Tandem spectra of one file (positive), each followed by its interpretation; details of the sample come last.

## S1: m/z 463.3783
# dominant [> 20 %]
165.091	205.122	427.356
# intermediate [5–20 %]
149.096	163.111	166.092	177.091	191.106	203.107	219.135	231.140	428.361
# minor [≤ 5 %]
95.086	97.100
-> Tentatively Cc1c(C)c2c(c(C)c1O)CCC(C)(CCCC(C)CCCC(C)(O)CCCC(C)(C)O)O2 or a related isomer (C29H50O4, [M+H]+). Class: Prenol lipids. Estimated probability 0.51. Elutes at 499 s.
Structure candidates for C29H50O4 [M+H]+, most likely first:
  Cc1c(C)c2c(c(C)c1O)CCC(C)(CCCC(C)CCCC(C)(O)CCCC(C)(C)O)O2 37%
  CC1=C(C)C(=O)C(CCC(C)(O)CCCC(C)CCCC(C)CCCC(C)(C)O)=C(C)C1=O 10%
  Cc1c(C)c2c(c(C)c1O)CCC(C)(CCCC(C)CC(O)CC(C)CCCC(C)(C)O)O2 9%
  Cc1c(C)c2c(c(C)c1O)CC(O)C(C)(CCCC(C)CCCC(C)CCCC(C)CO)O2 (in silico) 4%
  something else 40%
Fragment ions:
  97.100 C7H13+
  149.096 C10H13O+
  163.111 C11H15O+
  165.091 C10H13O2+
  177.091 C11H13O2+
  191.106 C12H15O2+
  203.107 C13H15O2+
  205.122 C13H17O2+
  427.356 C29H47O2+

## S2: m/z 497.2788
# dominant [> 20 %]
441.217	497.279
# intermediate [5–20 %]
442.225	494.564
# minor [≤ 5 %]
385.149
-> Best ion formula, uncertain: C28H43NaO4P+. This ion alone may not settle the call. Estimated probability 0.67. Elutes at 501 s.
Fragment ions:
  441.217 C24H35NaO4P+
  442.225 C24H36NaO4P+•
  497.279 C28H43NaO4P+ precursor

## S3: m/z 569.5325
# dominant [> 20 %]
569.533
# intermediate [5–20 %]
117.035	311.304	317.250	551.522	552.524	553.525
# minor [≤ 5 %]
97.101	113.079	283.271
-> Reads as inorganic or metal-containing ion. This scan alone may not settle the call. Estimated probability 0.78. Elutes at 505 s.

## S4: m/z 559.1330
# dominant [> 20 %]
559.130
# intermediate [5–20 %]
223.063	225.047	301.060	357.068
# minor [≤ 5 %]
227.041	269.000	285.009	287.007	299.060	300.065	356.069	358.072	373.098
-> Reads as siloxane background ion. This scan alone may not settle the call. Estimated probability 0.81. Elutes at 507 s.

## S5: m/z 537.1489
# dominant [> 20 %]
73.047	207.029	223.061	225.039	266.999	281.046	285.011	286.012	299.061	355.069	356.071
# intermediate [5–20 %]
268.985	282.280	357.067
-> Reads as siloxane background ion. Estimated probability 0.95. Elutes at 509 s.

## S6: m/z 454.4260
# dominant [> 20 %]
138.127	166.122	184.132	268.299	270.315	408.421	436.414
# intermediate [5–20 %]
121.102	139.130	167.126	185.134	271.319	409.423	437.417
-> Tentatively 10-(octadecylamino)-10-oxodecanoic acid, CCCCCCCCCCCCCCCCCCNC(=O)CCCCCCCCC(=O)O or a related isomer (C28H55NO3, [M+H]+). Estimated probability 0.69. Elutes at 554 s.
Structure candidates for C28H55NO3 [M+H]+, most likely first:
  10-(octadecylamino)-10-oxodecanoic acid, CCCCCCCCCCCCCCCCCCNC(=O)CCCCCCCCC(=O)O 69%
  something else 31%
Fragment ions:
  138.127 C9H16N+
  166.122 C10H16NO+
  184.132 C10H18NO2+
  268.299 C18H38N+
  270.315 C18H40N+
  408.421 C27H54NO+
  436.414 C28H54NO2+

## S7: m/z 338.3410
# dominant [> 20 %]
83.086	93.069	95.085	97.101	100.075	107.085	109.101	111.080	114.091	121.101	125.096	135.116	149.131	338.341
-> Ion C22H44NO+, likely [M+H]+ of C22H43NO; structure open. Estimated probability 0.96. Elutes at 556 s.
Fragment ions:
  83.086 C6H11+
  93.069 C7H9+
  95.085 C7H11+
  97.101 C7H13+
  100.075 C5H10NO+
  107.085 C8H11+
  109.101 C8H13+
  111.080 C7H11O+
  114.091 C6H12NO+
  121.101 C9H13+
  125.096 C8H13O+
  135.116 C10H15+
  149.131 C11H17+
  338.341 C22H44NO+ precursor

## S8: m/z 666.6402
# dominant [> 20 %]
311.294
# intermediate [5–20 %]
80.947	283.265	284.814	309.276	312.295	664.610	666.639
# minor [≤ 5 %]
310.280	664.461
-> Reads as siloxane background ion. This scan alone may not settle the call. Estimated probability 0.93. Elutes at 556 s.

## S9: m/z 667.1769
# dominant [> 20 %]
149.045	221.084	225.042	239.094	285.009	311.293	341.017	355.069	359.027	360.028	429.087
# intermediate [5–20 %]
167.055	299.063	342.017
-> Reads as siloxane background ion. Estimated probability 0.95. Elutes at 571 s.

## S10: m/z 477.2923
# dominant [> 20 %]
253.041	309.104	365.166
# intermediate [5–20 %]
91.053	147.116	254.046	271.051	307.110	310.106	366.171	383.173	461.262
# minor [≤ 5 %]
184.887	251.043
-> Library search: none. No confident formula. Small ions: 147.116 C11H15+, 91.053 C7H7+. Elutes at 586 s.

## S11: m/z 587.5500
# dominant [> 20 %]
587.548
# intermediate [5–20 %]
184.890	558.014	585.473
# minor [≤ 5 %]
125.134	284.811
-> Composition C36H72N2NaO2+; not identified further. This ion alone may not settle the call. Elutes at 589 s.

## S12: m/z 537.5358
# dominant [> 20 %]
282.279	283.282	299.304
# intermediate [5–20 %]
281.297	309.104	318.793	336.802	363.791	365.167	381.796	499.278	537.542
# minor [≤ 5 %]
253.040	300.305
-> [M+H]+ of C34H68N2O2; probably N-[2-(hexadecanoylamino)ethyl]hexadecanamide, CCCCCCCCCCCCCCCC(=O)NCCNC(=O)CCCCCCCCCCCCCCC or a near isomer. Estimated probability 0.71. Elutes at 593 s.
Structure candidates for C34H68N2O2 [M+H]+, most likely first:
  N-[2-(hexadecanoylamino)ethyl]hexadecanamide, CCCCCCCCCCCCCCCC(=O)NCCNC(=O)CCCCCCCCCCCCCCC 71%
  something else 29%
Fragment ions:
  282.279 C18H36NO+
  299.304 C18H39N2O+

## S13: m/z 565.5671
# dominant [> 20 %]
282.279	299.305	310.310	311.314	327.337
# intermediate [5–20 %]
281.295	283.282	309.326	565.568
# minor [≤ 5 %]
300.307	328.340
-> [M+H]+ of C36H72N2O2; probably N-[2-(hexadecanoylamino)ethyl]octadecanamide, CCCCCCCCCCCCCCCCCC(=O)NCCNC(=O)CCCCCCCCCCCCCCC or a near isomer. Class: Fatty Acyls. Estimated probability 0.73. Elutes at 597 s.
Structure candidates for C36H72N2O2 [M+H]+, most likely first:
  N-[2-(hexadecanoylamino)ethyl]octadecanamide, CCCCCCCCCCCCCCCCCC(=O)NCCNC(=O)CCCCCCCCCCCCCCC 73%
  something else 27%
Fragment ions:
  281.295 C18H37N2+
  282.279 C18H36NO+
  299.305 C18H39N2O+
  309.326 C20H41N2+
  310.310 C20H40NO+
  327.337 C20H43N2O+
  565.568 C36H73N2O2+ precursor

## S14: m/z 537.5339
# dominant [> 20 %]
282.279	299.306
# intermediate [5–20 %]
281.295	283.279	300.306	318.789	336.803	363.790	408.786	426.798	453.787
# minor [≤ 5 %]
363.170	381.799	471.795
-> Tentatively N-[2-(hexadecanoylamino)ethyl]hexadecanamide, CCCCCCCCCCCCCCCC(=O)NCCNC(=O)CCCCCCCCCCCCCCC or a related isomer (C34H68N2O2, [M+H]+). Class: Fatty Acyls. Estimated probability 0.65. Elutes at 625 s.
Structure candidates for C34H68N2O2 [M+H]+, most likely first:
  N-[2-(hexadecanoylamino)ethyl]hexadecanamide, CCCCCCCCCCCCCCCC(=O)NCCNC(=O)CCCCCCCCCCCCCCC 65%
  something else 35%
Fragment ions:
  281.295 C18H37N2+
  282.279 C18H36NO+
  299.306 C18H39N2O+

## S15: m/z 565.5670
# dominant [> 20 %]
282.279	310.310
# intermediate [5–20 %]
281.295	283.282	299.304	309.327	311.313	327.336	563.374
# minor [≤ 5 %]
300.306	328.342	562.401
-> [M+H]+ of C36H72N2O2; probably N-[2-(hexadecanoylamino)ethyl]octadecanamide, CCCCCCCCCCCCCCCCCC(=O)NCCNC(=O)CCCCCCCCCCCCCCC or a near isomer. Class: Fatty Acyls. Estimated probability 0.73. Elutes at 628 s.
Structure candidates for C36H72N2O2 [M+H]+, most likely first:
  N-[2-(hexadecanoylamino)ethyl]octadecanamide, CCCCCCCCCCCCCCCCCC(=O)NCCNC(=O)CCCCCCCCCCCCCCC 73%
  something else 27%
Fragment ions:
  281.295 C18H37N2+
  282.279 C18H36NO+
  299.304 C18H39N2O+
  309.327 C20H41N2+
  310.310 C20H40NO+
  327.336 C20H43N2O+

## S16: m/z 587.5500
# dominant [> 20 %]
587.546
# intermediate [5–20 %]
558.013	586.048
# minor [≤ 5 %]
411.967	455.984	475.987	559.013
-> Composition C36H72N2NaO2+; not identified further. This ion alone may not settle the call. Elutes at 630 s.

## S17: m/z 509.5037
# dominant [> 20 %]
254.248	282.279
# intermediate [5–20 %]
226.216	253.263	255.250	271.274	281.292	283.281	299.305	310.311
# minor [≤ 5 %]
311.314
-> Tentatively N-[2-(tetradecanoylamino)ethyl]hexadecanamide, CCCCCCCCCCCCCCCC(=O)NCCNC(=O)CCCCCCCCCCCCC or a related isomer (C32H64N2O2, [M+H]+). Class: Fatty Acyls. Estimated probability 0.50. Elutes at 641 s.
Structure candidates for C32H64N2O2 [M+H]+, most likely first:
  N-[2-(tetradecanoylamino)ethyl]hexadecanamide, CCCCCCCCCCCCCCCC(=O)NCCNC(=O)CCCCCCCCCCCCC 50%
  something else 50%
Fragment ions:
  226.216 C14H28NO+
  253.263 C16H33N2+
  254.248 C16H32NO+
  271.274 C16H35N2O+
  282.279 C18H36NO+
  299.305 C18H39N2O+
  310.311 C20H40NO+

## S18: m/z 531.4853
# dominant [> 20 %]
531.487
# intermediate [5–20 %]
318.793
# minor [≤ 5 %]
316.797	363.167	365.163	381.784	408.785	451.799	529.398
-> Composition C32H64N2NaO2+; not identified further. This ion alone may not settle the call. Elutes at 643 s.

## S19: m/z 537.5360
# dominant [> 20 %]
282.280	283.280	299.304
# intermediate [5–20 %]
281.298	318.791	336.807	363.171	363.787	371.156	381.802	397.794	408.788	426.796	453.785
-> Tentatively N-[2-(hexadecanoylamino)ethyl]hexadecanamide, CCCCCCCCCCCCCCCC(=O)NCCNC(=O)CCCCCCCCCCCCCCC or a related isomer (C34H68N2O2, [M+H]+). Class: Fatty Acyls. Estimated probability 0.65. Elutes at 663 s.
Structure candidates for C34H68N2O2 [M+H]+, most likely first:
  N-[2-(hexadecanoylamino)ethyl]hexadecanamide, CCCCCCCCCCCCCCCC(=O)NCCNC(=O)CCCCCCCCCCCCCCC 65%
  something else 35%
Fragment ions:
  282.280 C18H36NO+
  299.304 C18H39N2O+

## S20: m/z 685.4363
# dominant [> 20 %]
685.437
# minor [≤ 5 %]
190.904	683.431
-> Composition C42H63NaO4P+; not identified further. This ion alone may not settle the call. Elutes at 675 s.

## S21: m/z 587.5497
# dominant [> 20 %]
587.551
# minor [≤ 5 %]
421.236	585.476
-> Reads as inorganic or metal-containing ion. This scan alone may not settle the call. Estimated probability 0.77. Elutes at 684 s.

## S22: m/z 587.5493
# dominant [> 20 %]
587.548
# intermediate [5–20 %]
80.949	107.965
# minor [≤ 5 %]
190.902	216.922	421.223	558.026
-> Reads as inorganic or metal-containing ion. Estimated probability 0.65. Elutes at 686 s.

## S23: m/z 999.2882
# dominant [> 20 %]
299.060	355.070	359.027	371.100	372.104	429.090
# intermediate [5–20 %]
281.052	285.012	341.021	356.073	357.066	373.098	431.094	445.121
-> Reads as siloxane background ion. Estimated probability 0.95. Elutes at 687 s.

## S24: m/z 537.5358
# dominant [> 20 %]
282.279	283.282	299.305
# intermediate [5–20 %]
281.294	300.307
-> Tentatively N-[2-(hexadecanoylamino)ethyl]hexadecanamide, CCCCCCCCCCCCCCCC(=O)NCCNC(=O)CCCCCCCCCCCCCCC or a related isomer (C34H68N2O2, [M+H]+). Class: Fatty Acyls. Estimated probability 0.68. Elutes at 690 s.
Structure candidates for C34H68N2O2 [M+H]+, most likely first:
  N-[2-(hexadecanoylamino)ethyl]hexadecanamide, CCCCCCCCCCCCCCCC(=O)NCCNC(=O)CCCCCCCCCCCCCCC 68%
  something else 32%
Fragment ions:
  281.294 C18H37N2+
  282.279 C18H36NO+
  299.305 C18H39N2O+

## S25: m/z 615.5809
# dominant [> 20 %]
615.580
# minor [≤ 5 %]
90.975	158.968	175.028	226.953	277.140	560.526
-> Composition C38H76N2NaO2+; not identified further. This ion alone may not settle the call. Elutes at 716 s.

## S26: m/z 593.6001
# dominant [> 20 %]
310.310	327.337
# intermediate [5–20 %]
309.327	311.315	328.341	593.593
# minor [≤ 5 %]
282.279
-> [M+H]+ of C38H76N2O2; probably CCCCCCCCCCCCCCCCCC(=O)NCCNC(=O)CCCCCCCCCCCCCCCCC or a near isomer. Class: Fatty Acyls. Estimated probability 0.75. Elutes at 717 s.
Structure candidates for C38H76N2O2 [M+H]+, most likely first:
  CCCCCCCCCCCCCCCCCC(=O)NCCNC(=O)CCCCCCCCCCCCCCCCC 75%
  something else 25%
Fragment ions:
  309.327 C20H41N2+
  310.310 C20H40NO+
  327.337 C20H43N2O+
  593.593 C38H77N2O2+ precursor

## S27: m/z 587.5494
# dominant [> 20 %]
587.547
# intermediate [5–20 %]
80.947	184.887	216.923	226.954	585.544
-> Reads as inorganic or metal-containing ion. Estimated probability 0.65. Elutes at 717 s.

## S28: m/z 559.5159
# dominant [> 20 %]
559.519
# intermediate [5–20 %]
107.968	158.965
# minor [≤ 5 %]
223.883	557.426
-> Composition C34H68N2NaO2+; not identified further. This ion alone may not settle the call. Elutes at 724 s.

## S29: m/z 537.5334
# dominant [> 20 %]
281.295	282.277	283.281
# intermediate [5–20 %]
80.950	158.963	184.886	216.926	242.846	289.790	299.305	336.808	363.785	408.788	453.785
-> Tentatively N-[2-(hexadecanoylamino)ethyl]hexadecanamide, CCCCCCCCCCCCCCCC(=O)NCCNC(=O)CCCCCCCCCCCCCCC or a related isomer (C34H68N2O2, [M+H]+). Class: Fatty Acyls. Estimated probability 0.63. Elutes at 725 s.
Structure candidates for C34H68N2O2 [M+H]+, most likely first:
  N-[2-(hexadecanoylamino)ethyl]hexadecanamide, CCCCCCCCCCCCCCCC(=O)NCCNC(=O)CCCCCCCCCCCCCCC 63%
  something else 37%
Fragment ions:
  281.295 C18H37N2+
  282.277 C18H36NO+
  299.305 C18H39N2O+

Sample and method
Species: Acinonyx jubatus
Mass spectrometer: maXis
Material: feces
Treatment: diet transition phase 2
Method: C18 UHPLC, maXis Q-TOF, positive mode
Extract: 50% methanol
Project: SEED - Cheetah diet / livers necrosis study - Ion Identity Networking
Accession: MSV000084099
